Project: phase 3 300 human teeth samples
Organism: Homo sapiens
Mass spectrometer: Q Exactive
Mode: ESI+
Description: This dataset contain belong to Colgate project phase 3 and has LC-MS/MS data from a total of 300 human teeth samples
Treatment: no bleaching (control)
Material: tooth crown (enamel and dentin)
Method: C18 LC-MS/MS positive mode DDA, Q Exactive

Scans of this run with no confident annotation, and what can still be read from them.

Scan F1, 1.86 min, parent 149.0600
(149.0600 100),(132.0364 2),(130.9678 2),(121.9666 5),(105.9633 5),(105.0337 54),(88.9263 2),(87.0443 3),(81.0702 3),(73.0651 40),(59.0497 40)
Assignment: The ion is C9H9O2+.

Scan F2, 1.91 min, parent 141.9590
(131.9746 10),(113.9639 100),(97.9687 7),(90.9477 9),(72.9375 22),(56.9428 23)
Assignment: Reads as inorganic or metal-containing ion.

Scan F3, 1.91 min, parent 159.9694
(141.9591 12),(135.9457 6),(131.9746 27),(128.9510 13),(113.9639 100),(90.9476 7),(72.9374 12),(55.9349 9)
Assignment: Reads as inorganic or metal-containing ion.

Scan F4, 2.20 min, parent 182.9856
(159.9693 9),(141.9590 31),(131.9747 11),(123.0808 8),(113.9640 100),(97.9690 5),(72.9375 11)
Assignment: Reads as inorganic or metal-containing ion.

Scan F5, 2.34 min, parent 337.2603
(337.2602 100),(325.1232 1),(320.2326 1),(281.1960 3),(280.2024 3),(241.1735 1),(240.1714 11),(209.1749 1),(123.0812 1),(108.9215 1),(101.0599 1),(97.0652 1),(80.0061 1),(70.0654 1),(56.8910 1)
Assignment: Fragments with one fitting formula: 123.0812 C8H11O+, 101.0599 C5H9O2+, 97.0652 C6H9O+, 70.0654 C4H8N+.

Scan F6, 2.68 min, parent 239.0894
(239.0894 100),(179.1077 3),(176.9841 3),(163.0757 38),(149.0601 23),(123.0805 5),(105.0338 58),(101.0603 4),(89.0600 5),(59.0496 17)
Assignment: Tentatively Lactone G (AA-DEG), O=C1CCCCC(=O)OCCOCCO1 (C10H16O5, [M+Na]+). This ion alone may not settle the call.
Assigned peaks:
- 239.0894 = C10H16NaO5+ (precursor)
- 163.0757 = C10H11O2+ loss of H5NaO3
- 149.0601 = C9H9O2+ loss of CH7NaO3
- 123.0805 = C8H11O+ loss of C2H5NaO4
- 105.0338 = C7H5O+ loss of C3H11NaO4
- 101.0603 = C5H9O2+ loss of C5H7NaO3
- 89.0600 = C4H9O2+ loss of C6H7NaO3
- 59.0496 = C3H7O+ loss of C7H9NaO4

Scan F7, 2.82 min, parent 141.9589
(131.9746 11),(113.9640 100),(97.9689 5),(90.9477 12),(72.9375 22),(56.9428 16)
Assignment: Reads as inorganic or metal-containing ion.

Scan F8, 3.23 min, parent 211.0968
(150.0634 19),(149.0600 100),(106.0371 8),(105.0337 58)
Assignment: [M+H]+ of C11H14O4, probably 2-(2-Hydroxyethoxy)ethyl benzoate, O=C(OCCOCCO)c1ccccc1. Likely class: Benzene and substituted derivatives.
Structure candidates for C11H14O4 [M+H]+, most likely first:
- 2-(2-Hydroxyethoxy)ethyl benzoate, O=C(OCCOCCO)c1ccccc1 76%
- none of these 24%
Assigned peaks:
- 149.0600 = C9H9O2+ (*CCOC(=O)c1ccccc1)
- 105.0337 = C7H5O+ benzoyl

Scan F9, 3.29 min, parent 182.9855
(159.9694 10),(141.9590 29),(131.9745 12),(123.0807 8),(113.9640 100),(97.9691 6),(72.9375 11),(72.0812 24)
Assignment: Reads as iron adduct ion (FeC5H7N2O2+).

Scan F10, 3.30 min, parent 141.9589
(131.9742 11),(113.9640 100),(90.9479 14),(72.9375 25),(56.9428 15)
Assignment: Reads as inorganic or metal-containing ion.

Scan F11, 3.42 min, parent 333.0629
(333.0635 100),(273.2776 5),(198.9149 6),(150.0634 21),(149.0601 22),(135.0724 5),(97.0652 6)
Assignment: [M+Na]+ of C12H14N4O4S, probably Sulfadimethoxine, COc1cc(NS(=O)(=O)c2ccc(N)cc2)nc(OC)n1. This ion alone may not settle the call.
Assigned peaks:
- 333.0635 = C12H14N4NaO4S+ (precursor)
- 150.0634 = C5H9N3NaO+ loss of C7H5NO3S
- 149.0601 = C9H9O2+ loss of C3H5N4NaO2S
- 97.0652 = C6H9O+

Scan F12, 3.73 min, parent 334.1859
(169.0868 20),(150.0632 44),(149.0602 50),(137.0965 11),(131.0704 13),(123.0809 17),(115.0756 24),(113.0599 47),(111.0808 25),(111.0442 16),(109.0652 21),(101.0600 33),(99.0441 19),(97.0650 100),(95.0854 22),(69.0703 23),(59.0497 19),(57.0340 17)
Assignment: Likely formula C15H24O7 ([M+NH4]+, ion C15H28NO7+).
Structure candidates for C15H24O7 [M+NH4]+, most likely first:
- CC1(C)OCC(C2OC(C)(C)OC2C2OC(C)(C)OC2=O)O1 11%
- none of these 89%
Assigned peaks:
- 169.0868 = C9H13O3+ loss of C6H15NO4
- 149.0602 = C9H9O2+ loss of C6H19NO5
- 137.0965 = C9H13O+ loss of C6H15NO6
- 131.0704 = C6H11O3+
- 123.0809 = C8H11O+
- 115.0756 = C6H11O2+
- 113.0599 = C6H9O2+
- 111.0808 = C7H11O+
- 111.0442 = C6H7O2+
- 109.0652 = C7H9O+
- 101.0600 = C5H9O2+
- 99.0441 = C5H7O2+
- 97.0650 = C6H9O+
- 95.0854 = C7H11+
- 69.0703 = C5H9+
- 59.0497 = C3H7O+
- 57.0340 = C3H5O+

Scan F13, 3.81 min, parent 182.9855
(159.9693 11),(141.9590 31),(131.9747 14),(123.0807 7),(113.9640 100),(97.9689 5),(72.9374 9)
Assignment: Reads as inorganic or metal-containing ion.

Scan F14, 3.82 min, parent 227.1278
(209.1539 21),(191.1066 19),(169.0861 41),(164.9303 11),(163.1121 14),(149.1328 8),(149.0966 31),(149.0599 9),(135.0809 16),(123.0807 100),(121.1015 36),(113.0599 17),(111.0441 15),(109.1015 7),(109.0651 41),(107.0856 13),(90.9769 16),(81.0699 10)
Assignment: Likely formula C12H18O4 ([M+H]+, ion C12H19O4+).
Assigned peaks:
- 191.1066 = C12H15O2+ loss of 2 H2O
- 169.0861 = C9H13O3+ loss of C3H6O
- 163.1121 = C11H15O+ loss of CH2O2 + H2O
- 149.1328 = C11H17+ loss of CH2O4
- 149.0966 = C10H13O+ loss of C2H6O3
- 149.0599 = C9H9O2+ loss of C3H10O2
- 135.0809 = C9H11O+ loss of C3H8O3
- 123.0807 = C8H11O+ loss of C4H8O3
- 121.1015 = C9H13+ loss of C3H6O4
- 113.0599 = C6H9O2+ loss of C6H10O2
- 111.0441 = C6H7O2+ loss of C6H12O2
- 109.1015 = C8H13+ loss of C4H6O4
- 109.0651 = C7H9O+ loss of C5H10O3
- 107.0856 = C8H11+ loss of C4H8O4
- 81.0699 = C6H9+ loss of C6H10O4

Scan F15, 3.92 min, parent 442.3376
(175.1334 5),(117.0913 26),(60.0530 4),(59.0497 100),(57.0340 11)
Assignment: [M+NH4]+ of C21H44O8, probably PPG (7), CC(O)COC(C)COC(C)COC(C)COC(C)COC(C)COC(C)CO. Likely class: Organooxygen compounds.
Structure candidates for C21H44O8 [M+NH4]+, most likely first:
- PPG (7), CC(O)COC(C)COC(C)COC(C)COC(C)COC(C)COC(C)CO 85%
- CC(O)COCC(C)OCC(C)OCC(C)OCC(C)OCC(C)OCC(C)O 3%
- none of these 12%
Assigned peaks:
- 175.1334 = C9H19O3+
- 117.0913 = C6H13O2+
- 59.0497 = C3H7O+
- 57.0340 = C3H5O+

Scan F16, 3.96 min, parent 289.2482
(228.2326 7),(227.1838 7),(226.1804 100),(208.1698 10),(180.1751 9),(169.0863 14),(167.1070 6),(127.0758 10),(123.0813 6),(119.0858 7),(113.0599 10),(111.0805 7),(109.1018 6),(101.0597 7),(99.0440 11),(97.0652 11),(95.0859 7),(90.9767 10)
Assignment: Fragments with one fitting formula: 111.0805 C7H11O+, 101.0597 C5H9O2+. Tentative formulas, best first: C15H33N2O3+ 0.15.

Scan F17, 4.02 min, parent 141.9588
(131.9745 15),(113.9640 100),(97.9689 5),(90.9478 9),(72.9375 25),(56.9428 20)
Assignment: Reads as inorganic or metal-containing ion.

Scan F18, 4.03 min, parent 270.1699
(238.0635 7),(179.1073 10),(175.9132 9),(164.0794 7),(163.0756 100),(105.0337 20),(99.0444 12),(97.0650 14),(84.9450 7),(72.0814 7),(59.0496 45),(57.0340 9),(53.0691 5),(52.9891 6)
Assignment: Ion formula probably C14H24NO4+. Much of the strong signal is not assigned to this ion.

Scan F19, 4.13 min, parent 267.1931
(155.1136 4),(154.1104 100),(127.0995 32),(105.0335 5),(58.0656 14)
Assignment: Fragments with one fitting formula: 58.0656 C3H8N+.

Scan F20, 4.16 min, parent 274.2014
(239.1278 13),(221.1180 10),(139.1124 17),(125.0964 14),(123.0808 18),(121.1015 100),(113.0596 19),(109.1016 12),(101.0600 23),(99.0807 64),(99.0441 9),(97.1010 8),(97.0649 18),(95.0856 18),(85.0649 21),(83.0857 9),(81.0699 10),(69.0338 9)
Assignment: Likely formula C14H24O4 ([M+NH4]+, ion C14H28NO4+).
Assigned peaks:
- 139.1124 = C9H15O+ loss of C5H13NO3
- 125.0964 = C8H13O+ loss of C6H15NO3
- 123.0808 = C8H11O+ loss of C6H17NO3
- 121.1015 = C9H13+ loss of C5H15NO4
- 113.0596 = C6H9O2+ loss of C8H19NO2
- 109.1016 = C8H13+ loss of C6H15NO4
- 101.0600 = C5H9O2+ loss of C9H19NO2
- 99.0807 = C6H11O+ loss of C8H17NO3
- 99.0441 = C5H7O2+ loss of C9H21NO2
- 97.1010 = C7H13+ loss of C7H15NO4
- 97.0649 = C6H9O+ loss of C8H19NO3
- 95.0856 = C7H11+ loss of C7H17NO4
- 85.0649 = C5H9O+ loss of C9H19NO3
- 83.0857 = C6H11+ loss of C8H17NO4
- 81.0699 = C6H9+ loss of C8H19NO4
- 69.0338 = C4H5O+

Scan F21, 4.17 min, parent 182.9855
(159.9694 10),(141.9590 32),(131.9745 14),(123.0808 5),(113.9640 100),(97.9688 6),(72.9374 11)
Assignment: Reads as inorganic or metal-containing ion.

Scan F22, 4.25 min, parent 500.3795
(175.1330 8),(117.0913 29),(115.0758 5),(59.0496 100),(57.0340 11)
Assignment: [M+NH4]+ of C24H50O9, probably PPG (8), CC(O)COC(C)COC(C)COC(C)COC(C)COC(C)COC(C)COC(C)CO.
Structure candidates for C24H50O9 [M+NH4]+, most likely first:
- PPG (8), CC(O)COC(C)COC(C)COC(C)COC(C)COC(C)COC(C)COC(C)CO 72%
- CC(O)COC(C)COC(C)COC(C)COCC(C)OCC(C)OCC(C)OCC(C)O 6%
- none of these 22%
Assigned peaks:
- 175.1330 = C9H19O3+
- 117.0913 = C6H13O2+
- 115.0758 = C6H11O2+
- 59.0496 = C3H7O+
- 57.0340 = C3H5O+

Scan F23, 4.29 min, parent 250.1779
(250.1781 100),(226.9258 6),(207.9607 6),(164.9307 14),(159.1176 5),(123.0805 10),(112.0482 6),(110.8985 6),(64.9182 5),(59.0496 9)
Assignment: The ion is C13H25NNaO2+. This ion alone may not settle the call.

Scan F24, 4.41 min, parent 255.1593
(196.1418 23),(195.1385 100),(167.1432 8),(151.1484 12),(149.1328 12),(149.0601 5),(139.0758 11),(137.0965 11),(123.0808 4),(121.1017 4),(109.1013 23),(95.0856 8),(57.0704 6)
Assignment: Likely formula C14H22O4 ([M+H]+, ion C14H23O4+).
Assigned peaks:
- 195.1385 = C12H19O2+ loss of C2H4O2
- 167.1432 = C11H19O+ loss of C3H4O3
- 151.1484 = C11H19+ loss of C3H4O4
- 149.1328 = C11H17+ loss of C3H6O4
- 139.0758 = C8H11O2+ loss of C6H12O2
- 137.0965 = C9H13O+ loss of C5H10O3
- 123.0808 = C8H11O+ loss of C6H12O3
- 121.1017 = C9H13+ loss of C5H10O4
- 109.1013 = C8H13+ loss of C6H10O4
- 95.0856 = C7H11+ loss of C7H12O4
- 57.0704 = C4H9+ loss of C10H14O4

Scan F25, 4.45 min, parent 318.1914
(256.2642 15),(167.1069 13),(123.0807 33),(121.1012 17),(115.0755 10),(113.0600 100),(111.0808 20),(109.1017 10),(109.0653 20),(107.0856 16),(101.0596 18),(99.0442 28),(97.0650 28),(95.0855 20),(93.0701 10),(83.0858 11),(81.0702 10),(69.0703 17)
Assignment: Ion formula probably C15H28NO6+.
Assigned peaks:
- 167.1069 = C10H15O2+ loss of C5H13NO4
- 123.0807 = C8H11O+ loss of C7H17NO5
- 121.1012 = C9H13+ loss of C6H15NO6
- 115.0755 = C6H11O2+
- 113.0600 = C6H9O2+
- 111.0808 = C7H11O+
- 109.1017 = C8H13+
- 109.0653 = C7H9O+
- 107.0856 = C8H11+
- 101.0596 = C5H9O2+
- 99.0442 = C5H7O2+
- 97.0650 = C6H9O+
- 95.0855 = C7H11+
- 93.0701 = C7H9+
- 83.0858 = C6H11+
- 81.0702 = C6H9+
- 69.0703 = C5H9+
